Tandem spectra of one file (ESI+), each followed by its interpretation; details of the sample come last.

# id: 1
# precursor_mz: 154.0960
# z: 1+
109.0363(1%)
111.0900(1%) [C6H11N2+]
113.0029(2%)
125.0700(2%) [C6H9N2O+]
126.0517(1%)
126.1006(5%) [C6H12N3+]
127.0848(4%) [C6H11N2O+]
127.1083(1%)
137.0690(1%) [C7H9N2O+]
154.0957(100%) [precursor]
$$$$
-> Tentative composition C7H12N3O+. Confidence 0.74. Observed at 21.6 min. CE 10.

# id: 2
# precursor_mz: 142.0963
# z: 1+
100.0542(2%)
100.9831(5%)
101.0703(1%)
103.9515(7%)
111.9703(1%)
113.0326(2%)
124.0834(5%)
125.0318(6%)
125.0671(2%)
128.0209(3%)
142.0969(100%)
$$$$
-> Tentative composition C6H12N3O+. Observed at 21.4 min. CE 8.9.

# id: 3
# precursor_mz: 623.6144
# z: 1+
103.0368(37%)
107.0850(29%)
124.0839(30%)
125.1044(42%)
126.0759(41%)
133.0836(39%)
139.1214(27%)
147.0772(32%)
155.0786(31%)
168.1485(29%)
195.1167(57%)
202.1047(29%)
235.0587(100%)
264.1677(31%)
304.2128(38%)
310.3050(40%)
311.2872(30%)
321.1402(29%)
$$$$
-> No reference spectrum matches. No formula scored well. By mass alone: 168.1485 C9H18N3+, 139.1214 C8H15N2+, 107.0850 C8H11+. Observed at 22.8 min. CE 47.

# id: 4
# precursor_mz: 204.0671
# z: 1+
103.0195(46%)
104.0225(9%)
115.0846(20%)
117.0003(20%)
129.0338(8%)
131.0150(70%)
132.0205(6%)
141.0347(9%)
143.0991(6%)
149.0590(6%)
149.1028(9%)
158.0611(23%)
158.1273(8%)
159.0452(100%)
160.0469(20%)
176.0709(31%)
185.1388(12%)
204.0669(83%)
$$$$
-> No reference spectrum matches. No formula scored well. Losses from the precursor: CH3NO to 159.0452, CH2O2 to 158.0611. Observed at 22.9 min. CE 14.

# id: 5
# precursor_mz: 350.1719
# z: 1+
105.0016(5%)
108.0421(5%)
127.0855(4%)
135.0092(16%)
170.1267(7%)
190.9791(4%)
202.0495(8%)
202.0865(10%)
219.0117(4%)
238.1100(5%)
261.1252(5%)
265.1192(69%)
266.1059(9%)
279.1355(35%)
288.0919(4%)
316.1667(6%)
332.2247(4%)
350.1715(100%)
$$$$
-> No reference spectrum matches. No formula scored well. By mass alone: 127.0855 C6H11N2O+. Observed at 21.4 min. CE 26.

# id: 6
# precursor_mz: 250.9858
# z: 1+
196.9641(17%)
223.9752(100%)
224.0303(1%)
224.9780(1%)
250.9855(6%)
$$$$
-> Likely inorganic or metal-containing ion. This scan alone may not settle the call. Confidence 0.78. Observed at 21.0 min. CE 18.

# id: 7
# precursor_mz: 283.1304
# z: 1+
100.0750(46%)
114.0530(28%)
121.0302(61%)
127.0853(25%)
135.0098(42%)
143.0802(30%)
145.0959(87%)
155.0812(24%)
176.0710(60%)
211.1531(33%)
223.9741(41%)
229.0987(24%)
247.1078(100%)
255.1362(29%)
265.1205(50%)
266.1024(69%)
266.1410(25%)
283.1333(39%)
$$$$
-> Tentative composition C10H23N2O5S+. This scan alone may not settle the call. Observed at 20.9 min. CE 20.

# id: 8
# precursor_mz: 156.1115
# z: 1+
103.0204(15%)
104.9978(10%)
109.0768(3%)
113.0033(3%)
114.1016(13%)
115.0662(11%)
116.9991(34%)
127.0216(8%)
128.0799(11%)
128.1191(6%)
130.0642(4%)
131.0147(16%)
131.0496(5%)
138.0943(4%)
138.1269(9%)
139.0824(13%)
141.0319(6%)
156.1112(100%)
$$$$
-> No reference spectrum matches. No formula scored well. Losses from the precursor: C2H4 to 128.0799, C2H2O to 114.1016. By mass alone: 114.1016 C5H12N3+. Observed at 21.7 min. CE 10.

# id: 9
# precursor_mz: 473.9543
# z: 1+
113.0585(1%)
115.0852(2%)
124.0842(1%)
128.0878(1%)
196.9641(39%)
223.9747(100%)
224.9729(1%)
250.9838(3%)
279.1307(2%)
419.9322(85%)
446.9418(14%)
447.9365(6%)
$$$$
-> Likely inorganic or metal-containing ion. Confidence 0.80. Observed at 21.0 min. CE 35.

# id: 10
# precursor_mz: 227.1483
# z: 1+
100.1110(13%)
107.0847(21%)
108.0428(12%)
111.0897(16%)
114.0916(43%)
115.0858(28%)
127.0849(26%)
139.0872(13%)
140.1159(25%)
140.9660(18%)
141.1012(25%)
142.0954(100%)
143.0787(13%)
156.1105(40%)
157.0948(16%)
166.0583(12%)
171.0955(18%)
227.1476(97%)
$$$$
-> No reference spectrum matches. No formula scored well. By mass alone: 141.1012 C7H13N2O+, 115.0858 C5H11N2O+, 100.1110 C6H14N+. Observed at 22.4 min. CE 16.

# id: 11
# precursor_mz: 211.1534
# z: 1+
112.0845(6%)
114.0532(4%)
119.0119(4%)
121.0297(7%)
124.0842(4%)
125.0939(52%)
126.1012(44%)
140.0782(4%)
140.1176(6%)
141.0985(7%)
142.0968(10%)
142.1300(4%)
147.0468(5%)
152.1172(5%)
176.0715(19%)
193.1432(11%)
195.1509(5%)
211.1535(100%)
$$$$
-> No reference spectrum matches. No formula scored well. Losses from the precursor: H2O to 193.1432. By mass alone: 152.1172 C8H14N3+, 142.0968 C6H12N3O+, 126.1012 C6H12N3+. Observed at 22.6 min. CE 14.

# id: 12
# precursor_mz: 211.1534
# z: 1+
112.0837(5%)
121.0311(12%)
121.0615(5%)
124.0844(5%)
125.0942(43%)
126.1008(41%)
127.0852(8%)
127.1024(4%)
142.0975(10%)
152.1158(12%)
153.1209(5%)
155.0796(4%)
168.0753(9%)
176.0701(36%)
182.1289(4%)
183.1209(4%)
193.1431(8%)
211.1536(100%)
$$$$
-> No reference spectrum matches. No formula scored well. Losses from the precursor: H2O to 193.1431. By mass alone: 127.0852 C6H11N2O+. Observed at 21.8 min. CE 14.

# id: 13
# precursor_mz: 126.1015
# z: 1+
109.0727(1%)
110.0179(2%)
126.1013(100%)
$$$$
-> Composition C6H12N3+; not identified further. This scan alone may not settle the call. Observed at 20.8 min. CE 8.

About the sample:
Sample origin: Homo sapiens
Instrument: Agilent 6550 QTOF
Material: follicular fluid
Method: HILIC positive mode
This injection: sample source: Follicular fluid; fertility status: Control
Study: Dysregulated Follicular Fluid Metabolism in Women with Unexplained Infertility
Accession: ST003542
